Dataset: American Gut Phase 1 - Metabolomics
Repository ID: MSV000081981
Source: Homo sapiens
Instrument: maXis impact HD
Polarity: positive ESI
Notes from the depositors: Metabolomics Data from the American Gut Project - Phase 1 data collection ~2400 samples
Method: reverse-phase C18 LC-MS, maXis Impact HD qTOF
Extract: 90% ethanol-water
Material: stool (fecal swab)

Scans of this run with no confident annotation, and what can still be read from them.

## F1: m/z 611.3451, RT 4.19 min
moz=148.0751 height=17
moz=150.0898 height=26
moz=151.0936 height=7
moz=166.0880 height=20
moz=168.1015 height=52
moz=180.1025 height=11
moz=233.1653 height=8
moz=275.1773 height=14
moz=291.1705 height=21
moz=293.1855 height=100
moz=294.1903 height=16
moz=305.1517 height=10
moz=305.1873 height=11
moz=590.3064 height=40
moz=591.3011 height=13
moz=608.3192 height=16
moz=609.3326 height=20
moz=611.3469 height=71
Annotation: Likely formula C33H46N4O7 ([M+H]+, ion C33H47N4O7+). A better scan would help confirm this.
Assigned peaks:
  148.0751 C9H10NO+
  150.0898 C7H10N4+•
  168.1015 C9H14NO2+
  180.1025 C10H14NO2+
  233.1653 C14H21N2O+
  275.1773 C21H23+
  291.1705 C16H23N2O3+
  293.1855 C16H25N2O3+
  305.1873 C20H23N3+•
  611.3469 precursor

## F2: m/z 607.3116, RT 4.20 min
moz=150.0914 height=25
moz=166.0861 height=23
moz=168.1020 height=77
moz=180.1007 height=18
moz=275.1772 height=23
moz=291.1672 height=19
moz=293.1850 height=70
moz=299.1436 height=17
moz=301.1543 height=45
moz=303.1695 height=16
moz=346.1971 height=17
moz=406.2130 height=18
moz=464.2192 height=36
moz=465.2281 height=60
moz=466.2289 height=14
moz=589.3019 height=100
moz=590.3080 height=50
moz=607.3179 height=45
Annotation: Ion formula probably C33H43N4O7+.
Assigned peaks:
  150.0914 C9H12NO+
  166.0861 C9H12NO2+
  168.1020 C9H14NO2+
  180.1007 C10H14NO2+
  275.1772 C21H23+
  293.1850 C16H25N2O3+
  299.1436 C22H19O+
  301.1543 C17H21N2O3+
  303.1695 C17H23N2O3+
  346.1971 C15H28N3O6+
  406.2130 C24H28N3O3+
  465.2281 C28H33O6+ loss of C5H10N4O
  589.3019 C33H41N4O6+ loss of H2O
  590.3080 C33H42N4O6+•
  607.3179 precursor

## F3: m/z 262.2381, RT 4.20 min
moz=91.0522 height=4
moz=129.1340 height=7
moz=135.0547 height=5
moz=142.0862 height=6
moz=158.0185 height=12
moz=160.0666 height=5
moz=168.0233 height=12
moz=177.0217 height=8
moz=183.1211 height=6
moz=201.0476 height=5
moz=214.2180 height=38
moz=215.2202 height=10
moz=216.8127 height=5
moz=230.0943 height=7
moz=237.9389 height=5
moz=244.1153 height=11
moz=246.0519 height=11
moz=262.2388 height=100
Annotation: Ion formula probably C14H32NO3+. A better scan would help confirm this.

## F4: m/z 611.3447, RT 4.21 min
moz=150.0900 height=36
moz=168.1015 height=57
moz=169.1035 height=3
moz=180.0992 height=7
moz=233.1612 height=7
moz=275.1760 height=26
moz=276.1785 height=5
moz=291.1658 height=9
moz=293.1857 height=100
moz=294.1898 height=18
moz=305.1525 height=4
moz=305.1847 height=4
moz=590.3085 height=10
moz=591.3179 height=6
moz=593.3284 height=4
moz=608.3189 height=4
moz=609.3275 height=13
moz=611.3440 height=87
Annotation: Likely formula C33H46N4O7 ([M+H]+, ion C33H47N4O7+). Likely class: Tetrapyrroles and derivatives.
Assigned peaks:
  150.0900 C7H10N4+•
  168.1015 C9H14NO2+
  233.1612 C9H21N4O3+
  275.1760 C16H23N2O2+
  291.1658 C11H23N4O5+
  293.1857 C16H25N2O3+
  305.1847 C17H25N2O3+
  611.3440 precursor

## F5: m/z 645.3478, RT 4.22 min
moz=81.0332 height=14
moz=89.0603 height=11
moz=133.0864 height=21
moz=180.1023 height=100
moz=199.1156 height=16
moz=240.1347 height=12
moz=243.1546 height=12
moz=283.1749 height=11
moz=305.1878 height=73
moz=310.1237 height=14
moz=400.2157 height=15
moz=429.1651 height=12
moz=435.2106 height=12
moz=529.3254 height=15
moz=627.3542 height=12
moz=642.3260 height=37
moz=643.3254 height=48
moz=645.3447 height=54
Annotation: By mass alone: 133.0864 C6H13O3+, 89.0603 C4H9O2+. Often a marker: 133.0864 (polyethylene glycol unit); isomers are possible.

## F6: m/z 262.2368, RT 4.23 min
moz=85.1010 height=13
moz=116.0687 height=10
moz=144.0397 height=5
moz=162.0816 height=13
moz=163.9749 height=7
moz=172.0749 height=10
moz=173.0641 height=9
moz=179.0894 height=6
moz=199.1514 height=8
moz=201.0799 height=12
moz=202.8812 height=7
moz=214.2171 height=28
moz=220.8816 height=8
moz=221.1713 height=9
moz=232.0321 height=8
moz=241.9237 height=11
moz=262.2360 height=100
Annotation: Ion formula probably C14H32NO3+. A better scan would help confirm this.

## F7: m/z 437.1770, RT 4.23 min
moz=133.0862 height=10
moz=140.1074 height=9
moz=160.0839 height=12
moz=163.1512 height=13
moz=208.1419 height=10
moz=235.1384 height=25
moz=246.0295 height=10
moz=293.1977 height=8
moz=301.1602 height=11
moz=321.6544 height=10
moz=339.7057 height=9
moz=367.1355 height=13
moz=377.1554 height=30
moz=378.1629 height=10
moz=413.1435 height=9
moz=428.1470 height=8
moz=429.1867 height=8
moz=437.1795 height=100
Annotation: Ion formula probably C20H30NaO9+. A better scan would help confirm this.

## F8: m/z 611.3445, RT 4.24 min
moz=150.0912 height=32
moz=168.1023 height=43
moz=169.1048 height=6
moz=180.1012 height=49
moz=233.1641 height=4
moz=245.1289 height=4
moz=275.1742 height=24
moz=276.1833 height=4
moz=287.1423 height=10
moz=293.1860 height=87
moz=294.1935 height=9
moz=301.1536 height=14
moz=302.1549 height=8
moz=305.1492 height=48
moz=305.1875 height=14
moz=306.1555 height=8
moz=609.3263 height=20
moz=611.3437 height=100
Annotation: Likely formula C33H46N4O7 ([M+H]+, ion C33H47N4O7+). Likely class: Tetrapyrroles and derivatives. A better scan would help confirm this.
Assigned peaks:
  150.0912 C9H12NO+
  168.1023 C9H14NO2+
  180.1012 C10H14NO2+
  233.1641 C14H21N2O+
  245.1289 C14H17N2O2+
  275.1742 C16H23N2O2+
  287.1423 C21H19O+
  293.1860 C16H25N2O3+
  294.1935 C16H26N2O3+•
  301.1536 C17H21N2O3+
  302.1549 C21H20NO+
  305.1492 C16H21N2O4+
  611.3437 precursor

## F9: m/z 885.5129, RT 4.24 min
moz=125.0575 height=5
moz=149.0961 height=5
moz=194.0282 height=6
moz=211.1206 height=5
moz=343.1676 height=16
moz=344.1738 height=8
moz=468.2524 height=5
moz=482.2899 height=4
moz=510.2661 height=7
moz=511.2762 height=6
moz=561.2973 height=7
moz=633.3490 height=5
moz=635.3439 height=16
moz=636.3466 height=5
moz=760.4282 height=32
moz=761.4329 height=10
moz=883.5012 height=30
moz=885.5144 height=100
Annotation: By mass alone: 149.0961 C10H13O+.

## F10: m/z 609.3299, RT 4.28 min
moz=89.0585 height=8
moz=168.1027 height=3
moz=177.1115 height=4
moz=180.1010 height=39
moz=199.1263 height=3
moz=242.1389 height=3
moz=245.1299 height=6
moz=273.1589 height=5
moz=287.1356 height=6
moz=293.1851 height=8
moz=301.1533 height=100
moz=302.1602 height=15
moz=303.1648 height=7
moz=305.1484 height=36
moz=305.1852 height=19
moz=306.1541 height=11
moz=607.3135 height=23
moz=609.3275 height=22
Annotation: Likely formula C33H44N4O7 ([M+H]+, ion C33H45N4O7+). A better scan would help confirm this.
Assigned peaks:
  180.1010 C10H14NO2+
  273.1589 C16H21N2O2+
  293.1851 C16H25N2O3+
  301.1533 C17H21N2O3+
  302.1602 C14H24NO6+
  305.1484 C16H21N2O4+
  305.1852 C17H25N2O3+
  609.3275 precursor

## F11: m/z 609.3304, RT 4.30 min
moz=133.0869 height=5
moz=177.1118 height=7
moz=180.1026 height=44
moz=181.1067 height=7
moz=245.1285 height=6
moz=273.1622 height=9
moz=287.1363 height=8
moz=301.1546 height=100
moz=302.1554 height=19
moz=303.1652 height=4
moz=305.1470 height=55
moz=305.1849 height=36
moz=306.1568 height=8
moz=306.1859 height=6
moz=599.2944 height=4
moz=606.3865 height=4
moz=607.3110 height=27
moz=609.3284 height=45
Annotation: Likely formula C33H44N4O7 ([M+H]+, ion C33H45N4O7+). A better scan would help confirm this.
Assigned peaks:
  180.1026 C10H14NO2+
  245.1285 C14H17N2O2+
  273.1622 C21H21+
  301.1546 C17H21N2O3+
  303.1652 C12H23N4O5+
  305.1849 C17H25N2O3+
  609.3284 precursor
Candidates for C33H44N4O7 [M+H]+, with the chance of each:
  CCC1=C(C)C(Cc2[nH]c(Cc3[nH]c(CC4NC(=O)C(C)=C4CCO)c(C)c3CCC(=O)O)c(CCC(=O)O)c2C)NC1=O, p=0.19
  CC=C1C(=O)NC(Cc2[nH]c(Cc3[nH]c(=CC4NC(=O)C(C)C4CC)c(=CO)c3CCC(=O)O)c(CCC(=O)O)c2C)C1C, p=0.03
  CCC1C(=O)NC(Cc2[nH]c(Cc3[nH]c(C=C4NC(=O)C(C)C4CC)c(C)c3CCC(=O)O)c(CCC(=O)O)c2C)C1=CO, p=0.03
  none of these, p=0.75

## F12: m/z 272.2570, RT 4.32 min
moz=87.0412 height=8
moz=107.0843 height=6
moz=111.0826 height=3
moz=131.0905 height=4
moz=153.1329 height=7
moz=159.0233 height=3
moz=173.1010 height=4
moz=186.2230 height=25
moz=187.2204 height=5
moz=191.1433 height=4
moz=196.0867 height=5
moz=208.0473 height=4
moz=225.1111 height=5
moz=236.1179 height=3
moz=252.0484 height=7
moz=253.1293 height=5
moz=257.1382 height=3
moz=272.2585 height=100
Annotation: Ion formula C16H34NO2+; adduct and structure open. A better scan would help confirm this.

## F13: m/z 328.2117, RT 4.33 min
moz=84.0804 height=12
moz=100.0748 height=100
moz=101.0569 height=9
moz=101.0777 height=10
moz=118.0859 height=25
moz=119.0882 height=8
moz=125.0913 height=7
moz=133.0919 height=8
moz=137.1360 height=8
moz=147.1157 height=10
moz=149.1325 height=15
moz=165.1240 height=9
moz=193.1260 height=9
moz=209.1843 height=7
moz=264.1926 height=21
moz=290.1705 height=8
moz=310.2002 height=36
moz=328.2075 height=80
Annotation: Precursor loses H2O to 310.2002. Candidate ion formulas, none certain: C17H30NO5+, score 0.92. Top candidate: [M+H]+ of C17H29NO5. Assuming C17H30NO5+: peaks explained: 310.2002 C17H28NO4+, 149.1325 C11H17+, 147.1157 C11H15+, 118.0859 C5H12NO2+, 100.0748 C5H10NO+, 84.0804 C5H10N+.

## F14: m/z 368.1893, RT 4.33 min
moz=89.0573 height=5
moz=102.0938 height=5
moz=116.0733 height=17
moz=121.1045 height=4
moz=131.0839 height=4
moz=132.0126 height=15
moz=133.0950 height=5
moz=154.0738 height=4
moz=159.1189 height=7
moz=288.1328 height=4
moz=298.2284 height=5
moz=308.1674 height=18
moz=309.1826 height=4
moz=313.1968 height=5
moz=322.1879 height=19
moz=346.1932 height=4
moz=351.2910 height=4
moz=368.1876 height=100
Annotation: Ion formula probably C19H30NO4S+. A better scan would help confirm this.

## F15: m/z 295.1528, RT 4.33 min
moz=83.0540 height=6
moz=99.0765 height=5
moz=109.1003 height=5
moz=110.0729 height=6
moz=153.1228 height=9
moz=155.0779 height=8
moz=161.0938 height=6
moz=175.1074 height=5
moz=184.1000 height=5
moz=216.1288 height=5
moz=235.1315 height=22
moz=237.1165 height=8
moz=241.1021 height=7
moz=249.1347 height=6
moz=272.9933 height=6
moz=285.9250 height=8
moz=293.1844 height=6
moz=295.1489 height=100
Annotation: Precursor loses C2H4O2 to 235.1315. By mass alone: 109.1003 C8H13+.

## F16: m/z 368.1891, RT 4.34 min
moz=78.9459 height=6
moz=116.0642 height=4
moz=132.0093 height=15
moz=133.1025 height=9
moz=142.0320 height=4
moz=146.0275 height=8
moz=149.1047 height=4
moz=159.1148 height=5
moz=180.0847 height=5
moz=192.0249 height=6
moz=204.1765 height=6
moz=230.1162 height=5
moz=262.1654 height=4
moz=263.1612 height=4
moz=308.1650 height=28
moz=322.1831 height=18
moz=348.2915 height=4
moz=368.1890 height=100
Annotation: Ion formula probably C19H30NO4S+. A better scan would help confirm this.

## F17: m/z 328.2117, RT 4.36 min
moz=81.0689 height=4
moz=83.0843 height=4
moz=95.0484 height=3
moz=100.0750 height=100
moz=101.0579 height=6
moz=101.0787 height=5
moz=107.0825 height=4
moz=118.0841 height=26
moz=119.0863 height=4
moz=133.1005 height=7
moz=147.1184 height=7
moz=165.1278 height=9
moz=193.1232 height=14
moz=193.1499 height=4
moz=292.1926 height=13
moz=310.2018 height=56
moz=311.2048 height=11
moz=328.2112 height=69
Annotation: Ion formula probably C17H30NO5+. A better scan would help confirm this.
Assigned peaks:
  81.0689 C6H9+
  100.0750 C5H10NO+
  133.1005 C10H13+ loss of C7H17NO5
  165.1278 C11H17O+ loss of C6H13NO4
  310.2018 C17H28NO4+ loss of H2O
  328.2112 precursor

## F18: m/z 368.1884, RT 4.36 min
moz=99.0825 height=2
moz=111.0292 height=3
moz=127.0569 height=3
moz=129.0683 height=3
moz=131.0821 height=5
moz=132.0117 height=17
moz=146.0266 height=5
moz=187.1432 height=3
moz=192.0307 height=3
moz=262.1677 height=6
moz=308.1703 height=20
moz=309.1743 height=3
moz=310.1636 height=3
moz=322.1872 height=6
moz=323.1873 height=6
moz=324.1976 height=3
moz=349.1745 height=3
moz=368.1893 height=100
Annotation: Ion formula C19H30NO4S+; adduct and structure open. A better scan would help confirm this.

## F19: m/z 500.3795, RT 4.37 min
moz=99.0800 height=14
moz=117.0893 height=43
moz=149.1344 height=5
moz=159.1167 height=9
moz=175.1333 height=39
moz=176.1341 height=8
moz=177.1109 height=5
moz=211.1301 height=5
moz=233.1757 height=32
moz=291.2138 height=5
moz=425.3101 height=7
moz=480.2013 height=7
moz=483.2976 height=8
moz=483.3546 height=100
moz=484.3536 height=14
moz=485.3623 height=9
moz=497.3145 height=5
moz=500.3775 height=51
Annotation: [M+NH4]+ of C24H50O9; probably PPG (8), CC(O)COC(C)COC(C)COC(C)COC(C)COC(C)COC(C)COC(C)CO or a near isomer.
Assigned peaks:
  99.0800 C6H11O+
  159.1167 C12H15+
  175.1333 C9H19O3+
  177.1109 C8H17O4+
  233.1757 C12H25O4+
  425.3101 C21H45O8+ loss of C3H9NO
  483.3546 C24H51O9+ loss of NH3
  500.3775 precursor
Candidates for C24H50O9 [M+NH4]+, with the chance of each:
  PPG (8), CC(O)COC(C)COC(C)COC(C)COC(C)COC(C)COC(C)COC(C)CO, p=0.43
  CC(O)COC(C)COC(C)COC(C)COCC(C)OCC(C)OCC(C)OCC(C)O, p=0.08
  OCCCOCCCOCCCOCCCOCCCOCCCOCCCOCCCO, p=0.04
  none of these, p=0.45

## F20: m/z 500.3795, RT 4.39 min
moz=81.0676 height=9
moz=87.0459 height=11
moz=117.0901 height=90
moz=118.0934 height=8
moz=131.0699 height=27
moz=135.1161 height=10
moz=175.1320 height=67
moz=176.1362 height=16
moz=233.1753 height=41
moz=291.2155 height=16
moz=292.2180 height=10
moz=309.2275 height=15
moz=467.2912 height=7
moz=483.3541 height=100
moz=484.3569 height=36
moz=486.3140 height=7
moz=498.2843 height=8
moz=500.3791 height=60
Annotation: [M+NH4]+ of C24H50O9; probably PPG (8), CC(O)COC(C)COC(C)COC(C)COC(C)COC(C)COC(C)COC(C)CO or a near isomer.
Assigned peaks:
  117.0901 C6H13O2+
  131.0699 C6H11O3+
  135.1161 C10H15+
  175.1320 C9H19O3+
  233.1753 C12H25O4+
  309.2275 C15H33O6+ loss of C9H21NO3
  483.3541 C24H51O9+ loss of NH3
  500.3791 precursor
Candidates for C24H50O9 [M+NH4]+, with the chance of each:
  PPG (8), CC(O)COC(C)COC(C)COC(C)COC(C)COC(C)COC(C)COC(C)CO, p=0.43
  CC(O)COC(C)COC(C)COC(C)COCC(C)OCC(C)OCC(C)OCC(C)O, p=0.08
  OCCCOCCCOCCCOCCCOCCCOCCCOCCCOCCCO, p=0.04
  none of these, p=0.45

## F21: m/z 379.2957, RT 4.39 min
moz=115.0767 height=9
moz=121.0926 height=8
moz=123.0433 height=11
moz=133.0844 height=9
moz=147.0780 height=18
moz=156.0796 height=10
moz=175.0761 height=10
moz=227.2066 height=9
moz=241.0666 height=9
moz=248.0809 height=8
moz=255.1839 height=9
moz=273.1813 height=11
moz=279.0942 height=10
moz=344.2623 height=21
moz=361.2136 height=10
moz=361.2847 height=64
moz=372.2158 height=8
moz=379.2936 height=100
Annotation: Ion formula probably C22H39N2O3+.

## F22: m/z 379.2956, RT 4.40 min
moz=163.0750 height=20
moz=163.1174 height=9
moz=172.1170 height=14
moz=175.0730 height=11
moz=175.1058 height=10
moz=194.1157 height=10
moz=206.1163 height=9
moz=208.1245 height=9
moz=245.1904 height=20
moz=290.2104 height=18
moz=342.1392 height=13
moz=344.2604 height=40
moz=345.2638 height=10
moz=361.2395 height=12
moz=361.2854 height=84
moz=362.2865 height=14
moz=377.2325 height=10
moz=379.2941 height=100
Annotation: Ion formula probably C22H39N2O3+.

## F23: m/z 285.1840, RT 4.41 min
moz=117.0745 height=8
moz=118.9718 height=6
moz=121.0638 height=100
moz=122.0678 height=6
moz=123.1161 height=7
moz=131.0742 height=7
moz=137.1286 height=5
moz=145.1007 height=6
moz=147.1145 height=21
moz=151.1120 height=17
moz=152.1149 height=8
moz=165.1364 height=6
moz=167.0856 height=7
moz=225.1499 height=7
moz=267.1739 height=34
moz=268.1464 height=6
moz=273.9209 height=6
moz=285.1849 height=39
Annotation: [M+H]+ of C19H24O2; probably Androsta-1,4-Dien-3,17-Dione, CC12C=CC(=O)C=C1CCC1C2CCC2(C)C(=O)CCC12 or a near isomer. Likely class: Steroids and steroid derivatives.
Assigned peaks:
  121.0638 C8H9O+ loss of C11H16O
  123.1161 C9H15+ loss of C10H10O2
  145.1007 C11H13+ loss of C8H12O2
  151.1120 C10H15O+ loss of C9H10O
  167.0856 C13H11+ loss of C6H14O2
  267.1739 C19H23O+ loss of H2O
  285.1849 precursor
Candidates, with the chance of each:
  Androsta-1,4-Dien-3,17-Dione, CC12C=CC(=O)C=C1CCC1C2CCC2(C)C(=O)CCC12 as [M+H]+, p=0.35
  CC12C=CC(=O)C=C1CCC1C2CCC2(C)C(O)CCC12O as [M+H-H2O]+, p=0.18
  CC12CCC3C(CCC4=CC(=O)C=CC43C)C1CC(=O)C2 as [M+H]+, p=0.06
  CC12C=CC(=O)C=C1CCC1C2CCC2(C)C(O)CC(O)C12 as [M+H-H2O]+ (in silico), p=0.03
  none of these, p=0.38

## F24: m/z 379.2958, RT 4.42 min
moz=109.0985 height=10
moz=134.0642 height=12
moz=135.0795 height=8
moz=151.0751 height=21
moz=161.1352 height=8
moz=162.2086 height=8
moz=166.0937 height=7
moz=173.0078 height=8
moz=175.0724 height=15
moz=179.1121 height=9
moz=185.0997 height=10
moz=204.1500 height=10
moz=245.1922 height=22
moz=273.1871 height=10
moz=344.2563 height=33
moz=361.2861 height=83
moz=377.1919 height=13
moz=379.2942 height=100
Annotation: Ion formula probably C22H39N2O3+.
Assigned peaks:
  135.0795 C9H11O+
  151.0751 C9H11O2+
  204.1500 C14H20O+•
  344.2563 C22H34NO2+ loss of H2O + NH3
  361.2861 C22H37N2O2+ loss of H2O
  379.2942 precursor

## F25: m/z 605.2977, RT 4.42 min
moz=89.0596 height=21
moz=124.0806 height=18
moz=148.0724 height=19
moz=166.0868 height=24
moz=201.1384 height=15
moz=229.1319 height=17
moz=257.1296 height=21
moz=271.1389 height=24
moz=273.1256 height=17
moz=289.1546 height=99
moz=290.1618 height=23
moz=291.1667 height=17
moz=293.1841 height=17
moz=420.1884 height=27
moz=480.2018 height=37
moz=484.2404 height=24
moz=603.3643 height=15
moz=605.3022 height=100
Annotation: By mass alone: 166.0868 C9H12NO2+, 89.0596 C4H9O2+. Often a marker: 89.0596 (polyethylene glycol unit); isomers are possible.
